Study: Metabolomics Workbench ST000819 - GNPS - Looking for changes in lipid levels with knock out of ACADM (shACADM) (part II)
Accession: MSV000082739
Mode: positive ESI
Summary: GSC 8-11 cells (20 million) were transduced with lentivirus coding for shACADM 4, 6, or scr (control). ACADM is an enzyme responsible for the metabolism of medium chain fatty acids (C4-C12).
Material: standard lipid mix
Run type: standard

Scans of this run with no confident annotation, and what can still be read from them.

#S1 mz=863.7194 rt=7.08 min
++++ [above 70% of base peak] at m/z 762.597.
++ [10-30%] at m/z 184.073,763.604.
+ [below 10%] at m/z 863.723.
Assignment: Tentative composition C48H100N2O8P+. Likely class: Glycerophospholipids. Estimated probability 0.87.
Peak formulas, by exact mass: 184.073 C5H15NO4P+; 762.597 C42H85NO8P+; 863.723 precursor

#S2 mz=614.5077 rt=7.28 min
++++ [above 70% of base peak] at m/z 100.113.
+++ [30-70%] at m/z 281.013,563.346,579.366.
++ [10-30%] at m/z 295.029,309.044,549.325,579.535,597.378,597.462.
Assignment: Low-mass fragments fit 100.113 C6H14N+. Formula: undetermined. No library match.

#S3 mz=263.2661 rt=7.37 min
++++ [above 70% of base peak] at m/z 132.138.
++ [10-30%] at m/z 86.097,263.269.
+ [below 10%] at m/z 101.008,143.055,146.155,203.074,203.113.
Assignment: The ion at 132.138 would be the monomer if this is a proton-bound dimer. Formula: undetermined. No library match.

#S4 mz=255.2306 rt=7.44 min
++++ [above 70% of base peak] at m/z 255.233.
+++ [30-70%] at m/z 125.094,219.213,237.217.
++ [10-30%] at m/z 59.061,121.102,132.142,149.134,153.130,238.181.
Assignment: Likely formula C16H30O2 ([M+H]+, ion C16H31O2+).

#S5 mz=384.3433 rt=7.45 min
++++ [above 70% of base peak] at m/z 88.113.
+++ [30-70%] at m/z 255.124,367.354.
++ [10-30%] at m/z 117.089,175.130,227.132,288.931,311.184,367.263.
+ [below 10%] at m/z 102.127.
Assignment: Low-mass fragments fit 102.127 C6H16N+, 88.113 C5H14N+. Formula: undetermined. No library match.

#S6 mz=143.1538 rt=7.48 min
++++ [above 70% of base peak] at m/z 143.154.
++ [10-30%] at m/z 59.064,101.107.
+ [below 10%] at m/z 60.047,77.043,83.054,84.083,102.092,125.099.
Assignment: Tentative composition C8H19N2+. This ion alone may not settle the call.

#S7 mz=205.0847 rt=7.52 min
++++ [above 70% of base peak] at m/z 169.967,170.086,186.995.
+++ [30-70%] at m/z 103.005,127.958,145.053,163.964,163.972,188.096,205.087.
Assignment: Formula: undetermined. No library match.

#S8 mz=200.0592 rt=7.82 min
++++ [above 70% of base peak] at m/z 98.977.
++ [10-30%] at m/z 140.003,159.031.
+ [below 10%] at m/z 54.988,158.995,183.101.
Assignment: Probably not a sample metabolite as such: calcium adduct ion, CaC7H14NO3+. Estimated probability 0.58.

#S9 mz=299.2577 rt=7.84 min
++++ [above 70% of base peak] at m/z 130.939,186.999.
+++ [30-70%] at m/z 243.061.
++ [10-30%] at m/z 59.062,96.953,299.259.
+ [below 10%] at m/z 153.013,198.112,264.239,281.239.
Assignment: Tentative composition C18H35O3+. The call may need more than this one scan. Some main peaks are unassigned, so the spectrum may be mixed.

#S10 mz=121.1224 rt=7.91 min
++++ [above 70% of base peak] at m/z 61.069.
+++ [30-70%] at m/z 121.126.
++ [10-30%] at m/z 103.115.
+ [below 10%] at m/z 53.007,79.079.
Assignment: Tentative composition C6H17O2+. Some main peaks are unassigned, so the spectrum may be mixed.

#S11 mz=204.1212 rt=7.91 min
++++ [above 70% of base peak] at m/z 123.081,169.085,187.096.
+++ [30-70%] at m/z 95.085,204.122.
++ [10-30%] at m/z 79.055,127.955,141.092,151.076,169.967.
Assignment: Likely formula C9H14O4 ([M+NH4]+, ion C9H18NO4+). Estimated probability 0.84.
Peak formulas, by exact mass: 79.055 C6H7+; 95.085 C7H11+; 123.081 C8H11O+ (loss of CH7NO3); 141.092 C8H13O2+ (loss of CH5NO2); 151.076 C9H11O2+ (loss of 2 H2O + NH3); 169.085 C9H13O3+ (loss of H2O + NH3); 187.096 C9H15O4+ (loss of NH3); 204.122 precursor

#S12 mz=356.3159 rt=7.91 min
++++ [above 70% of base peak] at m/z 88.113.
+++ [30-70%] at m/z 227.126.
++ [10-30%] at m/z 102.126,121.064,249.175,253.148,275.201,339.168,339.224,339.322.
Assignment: Ion formula C21H42NO3+; adduct and structure open.

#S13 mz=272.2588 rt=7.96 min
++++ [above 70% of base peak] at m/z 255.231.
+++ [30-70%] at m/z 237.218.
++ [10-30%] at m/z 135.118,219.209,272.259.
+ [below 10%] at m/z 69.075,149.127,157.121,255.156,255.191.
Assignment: Tentative composition C16H34NO2+. This ion alone may not settle the call. Estimated probability 0.60.
Peak formulas, by exact mass: 135.118 C10H15+; 157.121 C9H17O2+; 219.209 C16H27+ (loss of 2 H2O + NH3); 255.231 C16H31O2+ (loss of NH3); 272.259 precursor

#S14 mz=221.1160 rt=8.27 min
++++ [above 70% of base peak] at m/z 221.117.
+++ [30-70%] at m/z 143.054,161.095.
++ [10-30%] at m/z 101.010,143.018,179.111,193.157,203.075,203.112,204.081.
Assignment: Tentative composition C13H17O3+. The call may need more than this one scan.

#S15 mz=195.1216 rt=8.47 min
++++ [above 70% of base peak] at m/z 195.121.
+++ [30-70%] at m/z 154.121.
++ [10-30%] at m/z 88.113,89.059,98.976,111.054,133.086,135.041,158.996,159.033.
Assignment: Low-mass fragments fit 89.059 C4H9O2+, 88.113 C5H14N+. Formula: undetermined. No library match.

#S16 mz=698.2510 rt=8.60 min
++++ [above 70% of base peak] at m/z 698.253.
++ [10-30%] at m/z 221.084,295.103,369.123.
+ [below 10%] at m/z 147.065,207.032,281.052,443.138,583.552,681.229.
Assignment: Reads as siloxane background ion. Estimated probability 0.95.

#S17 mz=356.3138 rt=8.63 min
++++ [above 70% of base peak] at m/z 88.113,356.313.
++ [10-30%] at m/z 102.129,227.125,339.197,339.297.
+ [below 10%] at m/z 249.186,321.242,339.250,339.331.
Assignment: Low-mass fragments fit 102.129 C6H16N+, 88.113 C5H14N+. Tentative formulas, best first: C21H42NO3+ (score 0.24, explains 29%). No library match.

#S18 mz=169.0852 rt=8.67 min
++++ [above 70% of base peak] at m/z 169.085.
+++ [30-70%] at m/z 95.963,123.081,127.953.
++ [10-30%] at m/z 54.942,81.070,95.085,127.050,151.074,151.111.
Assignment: Likely formula C9H12O3 ([M+H]+, ion C9H13O3+).

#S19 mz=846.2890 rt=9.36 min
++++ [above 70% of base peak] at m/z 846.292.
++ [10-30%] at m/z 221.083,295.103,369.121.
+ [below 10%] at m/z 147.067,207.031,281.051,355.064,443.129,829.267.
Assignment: Reads as siloxane background ion. Estimated probability 0.95.

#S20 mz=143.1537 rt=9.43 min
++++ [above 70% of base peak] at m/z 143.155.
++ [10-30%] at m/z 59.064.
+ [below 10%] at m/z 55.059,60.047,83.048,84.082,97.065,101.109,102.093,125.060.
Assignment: Tentative composition C8H19N2+. This ion alone may not settle the call.

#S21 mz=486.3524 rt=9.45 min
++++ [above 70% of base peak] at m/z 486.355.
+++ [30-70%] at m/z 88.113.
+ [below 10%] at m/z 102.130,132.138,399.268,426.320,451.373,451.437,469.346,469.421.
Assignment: Low-mass fragments fit 132.138 C7H18NO+, 88.113 C5H14N+. Formula: undetermined. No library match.

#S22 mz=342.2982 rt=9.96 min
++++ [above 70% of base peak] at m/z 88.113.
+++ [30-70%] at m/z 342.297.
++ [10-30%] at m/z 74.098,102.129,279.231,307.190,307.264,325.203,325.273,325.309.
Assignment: Precursor loses NH3 to 325.273. Low-mass fragments fit 102.129 C6H16N+. Formula: undetermined. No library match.

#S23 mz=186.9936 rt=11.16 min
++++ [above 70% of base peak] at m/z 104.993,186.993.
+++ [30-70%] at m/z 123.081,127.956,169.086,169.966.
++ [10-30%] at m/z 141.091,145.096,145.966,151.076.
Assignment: Formula: undetermined. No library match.

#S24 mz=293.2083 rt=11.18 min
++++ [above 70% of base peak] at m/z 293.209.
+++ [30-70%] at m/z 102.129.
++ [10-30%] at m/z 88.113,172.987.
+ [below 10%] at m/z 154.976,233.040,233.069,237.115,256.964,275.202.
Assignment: Low-mass fragments fit 102.129 C6H16N+, 88.113 C5H14N+. Formula: undetermined. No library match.

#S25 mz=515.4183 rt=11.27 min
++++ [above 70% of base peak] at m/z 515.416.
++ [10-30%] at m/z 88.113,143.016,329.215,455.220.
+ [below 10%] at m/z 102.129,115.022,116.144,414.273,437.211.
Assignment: Low-mass fragments fit 116.144 C7H18N+, 88.113 C5H14N+. Formula: undetermined. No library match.

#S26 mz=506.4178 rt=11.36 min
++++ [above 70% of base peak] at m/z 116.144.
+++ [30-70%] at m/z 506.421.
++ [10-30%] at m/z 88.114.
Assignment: Low-mass fragments fit 116.144 C7H18N+. Tentative formulas, best first: C31H56NO4+ (score 0.37, explains 54%). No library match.

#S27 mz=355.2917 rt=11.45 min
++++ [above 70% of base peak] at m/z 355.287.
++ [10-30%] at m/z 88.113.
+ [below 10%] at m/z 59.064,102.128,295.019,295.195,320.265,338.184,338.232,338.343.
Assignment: Low-mass fragments fit 102.128 C6H16N+, 88.113 C5H14N+. Formula: undetermined. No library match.

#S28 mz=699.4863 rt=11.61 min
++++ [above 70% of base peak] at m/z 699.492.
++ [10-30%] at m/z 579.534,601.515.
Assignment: Likely formula C37H73O8P ([M+Na]+, ion C37H73NaO8P+). Estimated probability 0.80.
Peak formulas, by exact mass: 579.534 C35H72NaO4+; 601.515 C37H70NaO4+ (loss of H3PO4); 699.492 precursor

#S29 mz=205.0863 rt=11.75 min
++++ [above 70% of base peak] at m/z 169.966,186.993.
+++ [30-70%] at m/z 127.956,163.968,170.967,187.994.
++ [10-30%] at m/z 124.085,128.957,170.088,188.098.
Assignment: Formula: undetermined. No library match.

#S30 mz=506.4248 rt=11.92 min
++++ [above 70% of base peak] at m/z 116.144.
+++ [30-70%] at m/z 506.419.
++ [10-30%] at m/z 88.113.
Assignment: Low-mass fragments fit 116.144 C7H18N+, 88.113 C5H14N+. Formula: undetermined. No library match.

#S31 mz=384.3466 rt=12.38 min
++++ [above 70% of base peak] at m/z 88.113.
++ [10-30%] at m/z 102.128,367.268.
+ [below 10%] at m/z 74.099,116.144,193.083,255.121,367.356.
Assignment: Low-mass fragments fit 116.144 C7H18N+, 102.128 C6H16N+. Formula: undetermined. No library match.

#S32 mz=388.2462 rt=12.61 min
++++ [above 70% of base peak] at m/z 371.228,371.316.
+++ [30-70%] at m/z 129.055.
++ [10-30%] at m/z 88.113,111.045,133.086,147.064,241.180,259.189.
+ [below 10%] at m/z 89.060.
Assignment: Low-mass fragments fit 89.060 C4H9O2+. Formula: undetermined. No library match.

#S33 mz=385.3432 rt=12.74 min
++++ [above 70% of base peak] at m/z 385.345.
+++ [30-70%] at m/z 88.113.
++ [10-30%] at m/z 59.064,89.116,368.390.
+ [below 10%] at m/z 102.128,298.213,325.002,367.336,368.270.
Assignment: Low-mass fragments fit 102.128 C6H16N+. Formula: undetermined. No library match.

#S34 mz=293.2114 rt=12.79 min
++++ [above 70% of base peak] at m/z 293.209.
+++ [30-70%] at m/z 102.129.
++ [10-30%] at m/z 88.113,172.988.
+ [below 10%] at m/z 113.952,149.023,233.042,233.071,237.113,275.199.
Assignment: Low-mass fragments fit 102.129 C6H16N+, 88.113 C5H14N+. Formula: undetermined. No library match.
